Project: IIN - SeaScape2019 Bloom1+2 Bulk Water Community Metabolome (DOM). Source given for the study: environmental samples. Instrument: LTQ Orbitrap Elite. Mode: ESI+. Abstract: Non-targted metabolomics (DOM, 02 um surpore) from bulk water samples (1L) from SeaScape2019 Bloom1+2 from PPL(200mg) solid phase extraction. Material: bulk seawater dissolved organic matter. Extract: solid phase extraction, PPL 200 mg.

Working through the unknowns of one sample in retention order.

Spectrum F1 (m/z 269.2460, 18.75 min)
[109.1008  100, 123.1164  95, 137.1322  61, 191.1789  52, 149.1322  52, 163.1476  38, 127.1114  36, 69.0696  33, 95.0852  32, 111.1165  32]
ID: C17H33O2+; most likely C17H32O2 as [M+H]+. No structure assigned.
Structure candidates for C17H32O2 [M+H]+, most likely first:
  CC(O)CC1C(C)(O)CCC2C(C)(C)CCCC21C 0.12
  CC1CC(C)(C)C2CCC(C)(O)C(CCO)C2(C)C1 0.03
  none of these 0.85
Peak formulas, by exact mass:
  69.0696 C5H9+
  95.0852 C7H11+
  109.1008 C8H13+
  111.1165 C8H15+
  123.1164 C9H15+
  127.1114 C8H15O+
  137.1322 C10H17+
  191.1789 C14H23+ (loss of C3H10O2)

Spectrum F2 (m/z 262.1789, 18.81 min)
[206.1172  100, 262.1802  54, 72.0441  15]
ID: C16H24NO2+; most likely C16H23NO2 as [M+H]+. No structure assigned.
Structure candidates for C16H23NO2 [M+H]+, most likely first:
  tert-butyl 2-piperidin-4-ylbenzoate, CC(C)(C)OC(=O)c1ccccc1C1CCNCC1 0.14
  tert-butyl 4-piperidin-4-ylbenzoate, CC(C)(C)OC(=O)c1ccc(C2CCNCC2)cc1 0.07
  none of these 0.79
Peak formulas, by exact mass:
  72.0441 C3H6NO+
  206.1172 C12H16NO2+ (loss of C4H8)
  262.1802 precursor

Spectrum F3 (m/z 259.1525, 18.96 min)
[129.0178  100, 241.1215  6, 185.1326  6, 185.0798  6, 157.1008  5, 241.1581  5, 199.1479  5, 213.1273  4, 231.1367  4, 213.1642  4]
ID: By mass alone: 157.1008 C12H13+, 129.0178 C5H5O4+.

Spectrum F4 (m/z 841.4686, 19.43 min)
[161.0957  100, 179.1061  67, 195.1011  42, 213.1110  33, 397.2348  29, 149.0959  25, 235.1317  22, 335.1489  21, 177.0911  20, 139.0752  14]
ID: [M+H-H2O]+ of C47H70O14; probably pectenotoxin 2, CC1=CC(C)CC2(C)CCC(O2)C23CCC(C)(CC(O2)C2OC(C)(CC2=O)C(O)C2CCC4(CCCC(O4)C(C)C(=O)OC4CC(C5(O)OCCC(C)C5O)OC4C=C1)O2)O3 or a near isomer.
Structure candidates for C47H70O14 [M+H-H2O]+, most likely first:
  pectenotoxin 2, CC1=CC(C)CC2(C)CCC(O2)C23CCC(C)(CC(O2)C2OC(C)(CC2=O)C(O)C2CCC4(CCCC(O4)C(C)C(=O)OC4CC(C5(O)OCCC(C)C5O)OC4C=C1)O2)O3 0.18
  none of these 0.82
Peak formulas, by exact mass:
  139.0752 C8H11O2+
  149.0959 C10H13O+
  161.0957 C11H13O+
  177.0911 C11H13O2+
  179.1061 C11H15O2+
  195.1011 C11H15O3+
  213.1110 C11H17O4+
  235.1317 C14H19O3+
  335.1489 C18H23O6+
  397.2348 C25H33O4+

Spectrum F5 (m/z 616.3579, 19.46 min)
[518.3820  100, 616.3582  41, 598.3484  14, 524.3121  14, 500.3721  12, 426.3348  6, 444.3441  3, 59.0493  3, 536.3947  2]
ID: Tentative formulas, best first: C33H55KNO7+ 0.64. Top candidate: [M+K]+ of C33H55NO7. Assuming C33H55KNO7+: assigned ions: 598.3484 C33H53KNO6+, 524.3121 C30H47KNO4+, 518.3820 C31H52NO5+, 500.3721 C31H50NO4+, 426.3348 C28H44NO2+. Neutral losses: H2O to 598.3484.

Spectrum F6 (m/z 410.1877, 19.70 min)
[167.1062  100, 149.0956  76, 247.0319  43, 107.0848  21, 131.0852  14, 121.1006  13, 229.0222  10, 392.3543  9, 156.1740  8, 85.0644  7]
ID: Tentative formulas, best first: C23H28N3O2S+ 0.41; C17H29N3NaO7+ 0.08. By mass alone: 156.1740 C10H22N+, 149.0956 C10H13O+, 131.0852 C10H11+, 121.1006 C9H13+, 107.0848 C8H11+, 85.0644 C5H9O+.

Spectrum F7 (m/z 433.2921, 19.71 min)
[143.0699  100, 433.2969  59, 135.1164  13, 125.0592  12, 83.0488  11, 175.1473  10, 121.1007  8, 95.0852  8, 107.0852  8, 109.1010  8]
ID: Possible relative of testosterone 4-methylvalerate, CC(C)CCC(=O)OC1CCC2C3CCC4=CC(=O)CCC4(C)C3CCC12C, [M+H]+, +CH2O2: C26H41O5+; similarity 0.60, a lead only. Tentative formulas, best first: C26H41O5+ 0.89. Assuming C26H41O5+: fragment formulas: 175.1473 C13H19+, 143.0699 C7H11O3+, 135.1164 C10H15+, 125.0592 C7H9O2+, 121.1007 C9H13+, 109.1010 C8H13+, 107.0852 C8H11+, 95.0852 C7H11+, 83.0488 C5H7O+.

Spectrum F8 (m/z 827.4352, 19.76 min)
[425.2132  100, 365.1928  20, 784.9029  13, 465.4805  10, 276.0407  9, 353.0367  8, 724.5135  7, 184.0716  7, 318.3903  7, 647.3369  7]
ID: Best ion formula, uncertain: C40H68NaO16+.
Peak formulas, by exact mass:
  365.1928 C18H30NaO6+
  425.2132 C20H34NaO8+
  647.3369 C33H52NaO11+
